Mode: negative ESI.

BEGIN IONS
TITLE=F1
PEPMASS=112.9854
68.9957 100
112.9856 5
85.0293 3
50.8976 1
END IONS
[M-H]- of C2HF3O2; best candidate, uncertain: Trifluoroacetic acid, O=C(O)C(F)(F)F. Likely class: Carboxylic acids and derivatives. Observed at 21.2 min. Collision energy 40.
Ranked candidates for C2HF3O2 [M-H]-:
  Trifluoroacetic acid, O=C(O)C(F)(F)F (0.58)
  2,2-difluoro-2-hydroxyacetyl fluoride, O=C(F)C(O)(F)F (0.10)
  3,3,4-trifluorodioxetane, FC1OOC1(F)F (0.04)
  other (0.28)
Annotated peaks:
  112.9856 precursor
  68.9957 CF3- (loss of CO2)

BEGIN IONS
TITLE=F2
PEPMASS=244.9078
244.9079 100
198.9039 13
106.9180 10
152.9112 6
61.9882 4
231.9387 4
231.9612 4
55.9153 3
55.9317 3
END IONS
Likely inorganic or metal-containing ion. Observed at 21.2 min. Collision energy 40.

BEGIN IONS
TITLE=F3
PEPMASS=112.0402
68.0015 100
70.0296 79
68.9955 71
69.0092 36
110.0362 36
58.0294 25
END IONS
Likely formula C5H7NO2 ([M-H]-, ion C5H6NO2-). The spectrum may be mixed. Observed at 21.1 min. Collision energy 40.

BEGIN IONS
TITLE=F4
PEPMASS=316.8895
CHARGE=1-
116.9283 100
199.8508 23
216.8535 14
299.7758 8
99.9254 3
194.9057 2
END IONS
Likely inorganic or metal-containing ion. The spectrum may be mixed. Observed at 21.1 min. Collision energy 40.

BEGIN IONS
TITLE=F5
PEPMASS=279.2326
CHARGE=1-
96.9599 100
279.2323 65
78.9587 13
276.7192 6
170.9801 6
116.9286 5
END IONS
Ion formula probably C18H31O2-. Observed at 21.1 min. Collision energy 40.

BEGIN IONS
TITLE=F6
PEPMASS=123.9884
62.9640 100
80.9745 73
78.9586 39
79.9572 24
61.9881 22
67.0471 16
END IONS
Likely inorganic or metal-containing ion. The spectrum may be mixed. Observed at 21.1 min. Collision energy 40.

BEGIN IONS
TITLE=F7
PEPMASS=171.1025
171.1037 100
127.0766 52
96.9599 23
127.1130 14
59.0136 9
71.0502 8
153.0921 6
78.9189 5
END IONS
Ion formula probably C9H15O3-. The spectrum may be mixed. Observed at 21.2 min. Collision energy 40.
Annotated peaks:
  171.1037 precursor
  153.0921 C9H13O2- (loss of H2O)
  127.1130 C8H15O- (loss of CO2)
  127.0766 C7H11O2- (loss of C2H4O)
  71.0502 C4H7O-
  59.0136 C2H3O2-

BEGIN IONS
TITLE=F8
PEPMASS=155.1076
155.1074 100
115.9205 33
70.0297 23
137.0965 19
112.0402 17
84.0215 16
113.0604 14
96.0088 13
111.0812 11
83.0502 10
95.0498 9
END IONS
Likely formula C9H16O2 ([M-H]-, ion C9H15O2-). The spectrum may be mixed. Observed at 21.2 min. Collision energy 40.

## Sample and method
Acquired on: Thermo Q Exactive HF-X Orbitrap
Method: data-dependent MS/MS, negative mode
Run type: pooled QC
Sample: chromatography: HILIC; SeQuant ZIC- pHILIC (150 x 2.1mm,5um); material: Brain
Title: Balancing brain metabolic states during sickness and recovery sleep
